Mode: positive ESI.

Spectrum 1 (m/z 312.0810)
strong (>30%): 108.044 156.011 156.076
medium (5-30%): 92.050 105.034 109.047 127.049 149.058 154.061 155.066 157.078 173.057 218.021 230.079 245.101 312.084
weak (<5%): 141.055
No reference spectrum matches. No confident formula. By mass alone: 154.061 C6H8N3O2+, 127.049 C5H7N2O2+, 108.044 C6H6NO+. RT = 234 s

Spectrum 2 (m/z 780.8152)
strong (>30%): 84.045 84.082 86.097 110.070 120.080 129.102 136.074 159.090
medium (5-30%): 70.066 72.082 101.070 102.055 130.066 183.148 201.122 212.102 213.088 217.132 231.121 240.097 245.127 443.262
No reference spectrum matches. No confident formula. By mass alone: 129.102 C6H13N2O+, 120.080 C8H10N+, 102.055 C4H8NO2+, 86.097 C5H12N+. Often a marker: 120.080 (phenylalanine immonium), 86.097 (leucine or isoleucine immonium); isomers are possible. RT = 283 s

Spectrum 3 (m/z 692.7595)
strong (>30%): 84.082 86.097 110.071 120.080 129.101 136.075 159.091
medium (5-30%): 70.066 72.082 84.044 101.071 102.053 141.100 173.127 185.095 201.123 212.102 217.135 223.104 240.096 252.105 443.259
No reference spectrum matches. No confident formula. By mass alone: 159.091 C10H11N2+, 136.075 C8H10NO+, 120.080 C8H10N+, 101.071 C4H9N2O+, 86.097 C5H12N+, 84.044 C4H6NO+. Often a marker: 159.091 (tryptophan immonium), 136.075 (tyrosine immonium), 120.080 (phenylalanine immonium); isomers are possible. RT = 284 s

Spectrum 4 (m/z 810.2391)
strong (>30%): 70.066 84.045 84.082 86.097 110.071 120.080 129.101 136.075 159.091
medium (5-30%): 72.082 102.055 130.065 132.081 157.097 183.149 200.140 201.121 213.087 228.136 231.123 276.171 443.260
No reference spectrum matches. No confident formula. By mass alone: 159.091 C10H11N2+, 130.065 C9H8N+, 120.080 C8H10N+, 110.071 C5H8N3+, 102.055 C4H8NO2+, 86.097 C5H12N+. Often a marker: 159.091 (tryptophan immonium), 130.065 (indole methylene), 120.080 (phenylalanine immonium); isomers are possible. RT = 285 s

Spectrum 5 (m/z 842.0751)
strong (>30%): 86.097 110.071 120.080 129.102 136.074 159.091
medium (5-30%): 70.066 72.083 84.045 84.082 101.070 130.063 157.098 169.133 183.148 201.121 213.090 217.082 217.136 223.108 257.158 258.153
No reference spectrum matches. No confident formula. By mass alone: 169.133 C9H17N2O+, 159.091 C10H11N2+, 129.102 C6H13N2O+, 120.080 C8H10N+, 110.071 C5H8N3+. Often a marker: 159.091 (tryptophan immonium), 120.080 (phenylalanine immonium), 110.071 (histidine immonium); isomers are possible. RT = 285 s

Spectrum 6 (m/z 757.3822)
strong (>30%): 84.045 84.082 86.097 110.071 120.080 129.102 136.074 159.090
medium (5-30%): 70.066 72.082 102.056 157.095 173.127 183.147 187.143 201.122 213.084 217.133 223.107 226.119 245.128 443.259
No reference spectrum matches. No confident formula. By mass alone: 129.102 C6H13N2O+, 110.071 C5H8N3+. Often a marker: 110.071 (histidine immonium); isomers are possible. RT = 285 s

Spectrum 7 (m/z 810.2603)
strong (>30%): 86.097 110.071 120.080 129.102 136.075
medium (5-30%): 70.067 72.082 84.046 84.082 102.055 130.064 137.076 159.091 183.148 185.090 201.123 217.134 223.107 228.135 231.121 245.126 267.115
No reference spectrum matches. No confident formula. By mass alone: 159.091 C10H11N2+, 136.075 C8H10NO+, 129.102 C6H13N2O+, 120.080 C8H10N+, 110.071 C5H8N3+. Often a marker: 159.091 (tryptophan immonium), 136.075 (tyrosine immonium), 120.080 (phenylalanine immonium); isomers are possible. RT = 287 s

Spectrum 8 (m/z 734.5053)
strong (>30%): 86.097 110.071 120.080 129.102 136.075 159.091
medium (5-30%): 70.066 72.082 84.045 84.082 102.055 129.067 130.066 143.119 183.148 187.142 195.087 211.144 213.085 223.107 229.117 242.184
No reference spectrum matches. No confident formula. By mass alone: 159.091 C10H11N2+, 129.102 C6H13N2O+, 120.080 C8H10N+, 110.071 C5H8N3+, 102.055 C4H8NO2+. Often a marker: 159.091 (tryptophan immonium), 120.080 (phenylalanine immonium), 110.071 (histidine immonium); isomers are possible. RT = 288 s

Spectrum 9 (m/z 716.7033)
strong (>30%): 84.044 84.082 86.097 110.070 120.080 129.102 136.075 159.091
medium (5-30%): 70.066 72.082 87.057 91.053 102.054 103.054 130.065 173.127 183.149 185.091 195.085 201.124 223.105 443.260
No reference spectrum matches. No confident formula. By mass alone: 159.091 C10H11N2+, 136.075 C8H10NO+, 129.102 C6H13N2O+, 120.080 C8H10N+, 103.054 C8H7+, 102.054 C4H8NO2+, 84.044 C4H6NO+. Often a marker: 159.091 (tryptophan immonium), 136.075 (tyrosine immonium), 120.080 (phenylalanine immonium); isomers are possible. RT = 288 s

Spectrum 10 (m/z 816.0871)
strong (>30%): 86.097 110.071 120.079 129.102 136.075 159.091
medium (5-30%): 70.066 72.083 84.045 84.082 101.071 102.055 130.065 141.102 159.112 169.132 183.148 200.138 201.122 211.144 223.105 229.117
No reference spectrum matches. No confident formula. By mass alone: 141.102 C7H13N2O+, 136.075 C8H10NO+, 130.065 C9H8N+, 129.102 C6H13N2O+, 110.071 C5H8N3+, 102.055 C4H8NO2+, 101.071 C4H9N2O+. Often a marker: 136.075 (tyrosine immonium), 130.065 (indole methylene), 110.071 (histidine immonium); isomers are possible. RT = 288 s

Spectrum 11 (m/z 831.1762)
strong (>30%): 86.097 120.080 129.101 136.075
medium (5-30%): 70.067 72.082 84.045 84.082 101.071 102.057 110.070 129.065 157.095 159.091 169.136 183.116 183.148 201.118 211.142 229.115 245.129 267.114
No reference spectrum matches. No confident formula. By mass alone: 159.091 C10H11N2+, 136.075 C8H10NO+, 129.101 C6H13N2O+, 129.065 C5H9N2O2+, 101.071 C4H9N2O+. Often a marker: 159.091 (tryptophan immonium), 136.075 (tyrosine immonium); isomers are possible. RT = 289 s

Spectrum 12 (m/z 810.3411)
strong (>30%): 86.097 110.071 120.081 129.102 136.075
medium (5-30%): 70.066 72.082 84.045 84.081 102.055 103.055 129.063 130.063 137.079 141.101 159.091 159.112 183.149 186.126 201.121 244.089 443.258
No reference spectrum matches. No confident formula. By mass alone: 159.091 C10H11N2+, 136.075 C8H10NO+, 129.102 C6H13N2O+, 120.081 C8H10N+, 110.071 C5H8N3+, 102.055 C4H8NO2+, 84.081 C5H10N+, 84.045 C4H6NO+. Often a marker: 159.091 (tryptophan immonium), 136.075 (tyrosine immonium), 120.081 (phenylalanine immonium); isomers are possible. RT = 290 s

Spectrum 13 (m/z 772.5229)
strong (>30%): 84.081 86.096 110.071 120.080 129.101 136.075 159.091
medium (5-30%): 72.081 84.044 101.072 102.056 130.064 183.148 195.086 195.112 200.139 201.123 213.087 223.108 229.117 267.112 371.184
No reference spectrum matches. No confident formula. By mass alone: 110.071 C5H8N3+, 86.096 C5H12N+, 84.044 C4H6NO+. Often a marker: 110.071 (histidine immonium), 86.096 (leucine or isoleucine immonium), 84.044 (glutamate or glutamine fragment); isomers are possible. RT = 290 s

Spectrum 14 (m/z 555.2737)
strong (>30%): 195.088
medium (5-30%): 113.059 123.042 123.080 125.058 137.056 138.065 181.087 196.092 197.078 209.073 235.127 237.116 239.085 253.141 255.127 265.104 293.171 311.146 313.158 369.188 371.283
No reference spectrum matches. No confident formula. By mass alone: 123.080 C8H11O+, 113.059 C6H9O2+. RT = 362 s

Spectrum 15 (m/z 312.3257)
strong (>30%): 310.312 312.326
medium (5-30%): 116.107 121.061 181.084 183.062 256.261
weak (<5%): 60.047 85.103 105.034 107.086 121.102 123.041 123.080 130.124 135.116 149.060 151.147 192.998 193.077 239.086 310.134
Ion formula probably C20H42NO+. This spectrum alone may not be enough to confirm it. RT = 537 s

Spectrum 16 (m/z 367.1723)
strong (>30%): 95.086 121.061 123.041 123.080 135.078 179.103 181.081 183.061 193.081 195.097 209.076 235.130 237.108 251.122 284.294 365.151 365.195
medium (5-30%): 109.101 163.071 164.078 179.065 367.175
Ion formula probably C17H28NaO7+. This spectrum alone may not be enough to confirm it. RT = 602 s

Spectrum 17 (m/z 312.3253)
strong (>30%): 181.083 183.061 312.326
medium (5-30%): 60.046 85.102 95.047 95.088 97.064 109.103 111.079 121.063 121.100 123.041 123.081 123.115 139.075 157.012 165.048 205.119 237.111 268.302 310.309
Ion formula probably C20H42NO+. This spectrum alone may not be enough to confirm it. RT = 605 s

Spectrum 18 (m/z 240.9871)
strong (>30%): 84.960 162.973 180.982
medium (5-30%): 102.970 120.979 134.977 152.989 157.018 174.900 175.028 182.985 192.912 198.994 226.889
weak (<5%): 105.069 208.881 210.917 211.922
Likely inorganic or metal-containing ion. RT = 736 s

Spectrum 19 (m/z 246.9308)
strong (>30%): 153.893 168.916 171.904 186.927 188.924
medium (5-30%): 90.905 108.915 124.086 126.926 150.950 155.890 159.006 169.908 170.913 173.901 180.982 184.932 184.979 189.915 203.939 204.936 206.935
Likely inorganic or metal-containing ion. RT = 740 s

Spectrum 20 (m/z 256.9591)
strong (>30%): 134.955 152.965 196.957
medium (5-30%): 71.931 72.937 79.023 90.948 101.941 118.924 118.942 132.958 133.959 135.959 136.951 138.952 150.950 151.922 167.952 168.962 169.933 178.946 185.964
Likely inorganic or metal-containing ion. RT = 746 s

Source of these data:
Instrument: maXis
Sample metadata: run type: blank
Dataset: Rat Pelvic Floor Muscles Test Dataset Upload 2
Tags: rat, pelvic floor muscles, pregnancy
